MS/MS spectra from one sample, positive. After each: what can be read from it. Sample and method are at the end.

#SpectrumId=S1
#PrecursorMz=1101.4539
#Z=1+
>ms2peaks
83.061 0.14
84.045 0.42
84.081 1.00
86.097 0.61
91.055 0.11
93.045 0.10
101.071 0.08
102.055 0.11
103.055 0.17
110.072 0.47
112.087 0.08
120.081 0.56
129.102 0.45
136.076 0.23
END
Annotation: Low-mass fragments fit 120.081 C8H10N+, 112.087 C5H10N3+, 110.072 C5H8N3+, 103.055 C8H7+, 102.055 C4H8NO2+, 101.071 C4H9N2O+, 93.045 C5H5N2+, 91.055 C7H7+, 86.097 C5H12N+, 84.081 C5H10N+, 84.045 C4H6NO+, 83.061 C4H7N2+. Commonly read as 120.081 (phenylalanine immonium), 110.072 (histidine immonium), 86.097 (leucine or isoleucine immonium), though other structures fit. Formula: undetermined. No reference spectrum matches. Observed at 6.1 min.

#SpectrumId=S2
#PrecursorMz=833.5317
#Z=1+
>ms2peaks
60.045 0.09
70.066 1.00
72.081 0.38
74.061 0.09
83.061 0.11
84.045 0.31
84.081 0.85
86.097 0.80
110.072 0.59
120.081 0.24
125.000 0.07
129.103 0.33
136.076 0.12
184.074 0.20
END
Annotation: Low-mass fragments fit 120.081 C8H10N+, 110.072 C5H8N3+, 86.097 C5H12N+, 84.081 C5H10N+, 84.045 C4H6NO+, 83.061 C4H7N2+, 74.061 C3H8NO+, 72.081 C4H10N+, 70.066 C4H8N+, 60.045 C2H6NO+. Commonly read as 120.081 (phenylalanine immonium), 110.072 (histidine immonium), 84.081 (lysine or pipecolate immonium), though other structures fit. Formula: undetermined. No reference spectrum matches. Observed at 2.8 min.

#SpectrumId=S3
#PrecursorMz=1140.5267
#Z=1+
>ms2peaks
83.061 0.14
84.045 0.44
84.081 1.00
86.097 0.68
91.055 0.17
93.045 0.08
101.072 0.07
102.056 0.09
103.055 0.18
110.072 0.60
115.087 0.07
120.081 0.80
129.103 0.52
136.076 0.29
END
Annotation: Low-mass fragments fit 120.081 C8H10N+, 115.087 C5H11N2O+, 110.072 C5H8N3+, 103.055 C8H7+, 102.056 C4H8NO2+, 101.072 C4H9N2O+, 93.045 C5H5N2+, 91.055 C7H7+, 86.097 C5H12N+, 84.081 C5H10N+, 84.045 C4H6NO+, 83.061 C4H7N2+. Commonly read as 120.081 (phenylalanine immonium), 110.072 (histidine immonium), 91.055 (benzyl or tropylium), though other structures fit. Formula: undetermined. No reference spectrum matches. Observed at 6.0 min.

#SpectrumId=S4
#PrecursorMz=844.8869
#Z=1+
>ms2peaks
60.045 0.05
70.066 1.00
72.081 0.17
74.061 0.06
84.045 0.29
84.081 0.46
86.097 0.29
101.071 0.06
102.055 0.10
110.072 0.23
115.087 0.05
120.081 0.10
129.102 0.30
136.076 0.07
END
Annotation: Low-mass fragments fit 120.081 C8H10N+, 115.087 C5H11N2O+, 110.072 C5H8N3+, 102.055 C4H8NO2+, 101.071 C4H9N2O+, 86.097 C5H12N+, 84.081 C5H10N+, 84.045 C4H6NO+, 74.061 C3H8NO+, 72.081 C4H10N+, 70.066 C4H8N+, 60.045 C2H6NO+. Commonly read as 110.072 (histidine immonium), 86.097 (leucine or isoleucine immonium), 84.081 (lysine or pipecolate immonium), though other structures fit. Formula: undetermined. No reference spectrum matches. Observed at 2.3 min.

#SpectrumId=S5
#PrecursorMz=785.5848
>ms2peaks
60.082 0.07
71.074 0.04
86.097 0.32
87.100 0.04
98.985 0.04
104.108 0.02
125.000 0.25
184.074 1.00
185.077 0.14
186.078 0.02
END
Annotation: Ion formula probably C42H84NNaO8P+. Likely class: Glycerophospholipids. What was isolated is the M+1 isotope of that ion. Confidence 0.90. Observed at 4.3 min.

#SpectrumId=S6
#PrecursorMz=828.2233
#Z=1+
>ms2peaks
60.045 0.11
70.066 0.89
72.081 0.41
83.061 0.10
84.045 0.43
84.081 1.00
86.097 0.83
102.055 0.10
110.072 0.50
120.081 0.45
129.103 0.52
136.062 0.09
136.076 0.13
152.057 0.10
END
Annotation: Low-mass fragments fit 120.081 C8H10N+, 110.072 C5H8N3+, 102.055 C4H8NO2+, 86.097 C5H12N+, 84.081 C5H10N+, 84.045 C4H6NO+, 83.061 C4H7N2+, 72.081 C4H10N+, 70.066 C4H8N+, 60.045 C2H6NO+. Commonly read as 120.081 (phenylalanine immonium), 110.072 (histidine immonium), 84.081 (lysine or pipecolate immonium), though other structures fit. Formula: undetermined. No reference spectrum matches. Observed at 2.5 min.

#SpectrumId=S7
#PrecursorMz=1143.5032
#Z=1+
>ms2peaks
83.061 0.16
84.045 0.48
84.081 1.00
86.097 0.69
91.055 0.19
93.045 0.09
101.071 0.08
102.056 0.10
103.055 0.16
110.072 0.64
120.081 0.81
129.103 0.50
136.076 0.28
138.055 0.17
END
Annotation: Low-mass fragments fit 120.081 C8H10N+, 110.072 C5H8N3+, 103.055 C8H7+, 102.056 C4H8NO2+, 101.071 C4H9N2O+, 93.045 C5H5N2+, 91.055 C7H7+, 86.097 C5H12N+, 84.081 C5H10N+, 84.045 C4H6NO+, 83.061 C4H7N2+. Commonly read as 120.081 (phenylalanine immonium), 110.072 (histidine immonium), 91.055 (benzyl or tropylium), though other structures fit. Formula: undetermined. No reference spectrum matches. Observed at 2.5 min.

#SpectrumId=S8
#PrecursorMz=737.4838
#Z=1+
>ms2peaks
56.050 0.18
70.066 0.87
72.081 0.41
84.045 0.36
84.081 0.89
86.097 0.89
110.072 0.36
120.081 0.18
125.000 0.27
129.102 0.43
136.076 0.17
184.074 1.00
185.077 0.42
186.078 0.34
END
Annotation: Low-mass fragments fit 120.081 C8H10N+, 110.072 C5H8N3+, 86.097 C5H12N+, 84.081 C5H10N+, 84.045 C4H6NO+, 72.081 C4H10N+, 70.066 C4H8N+, 56.050 C3H6N+. Commonly read as 120.081 (phenylalanine immonium), 110.072 (histidine immonium), 84.081 (lysine or pipecolate immonium), though other structures fit. Formula: undetermined. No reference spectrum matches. Observed at 5.9 min.

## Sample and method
Source: Mus musculus
Acquired on: Q Exactive Plus
Preparation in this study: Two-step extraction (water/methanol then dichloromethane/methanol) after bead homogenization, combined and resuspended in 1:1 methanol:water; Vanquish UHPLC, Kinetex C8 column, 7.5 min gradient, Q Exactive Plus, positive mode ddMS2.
Sample: health: influenza; latitude and longitude as deposited: 35.19 N, 97.44 W; treatment: influenza A virus infection; method: C8 reverse phase, positive polarity, ddMS2, Q Exactive Plus; extract: methanol-water then dichloromethane-methanol; material: lung tissue
Study: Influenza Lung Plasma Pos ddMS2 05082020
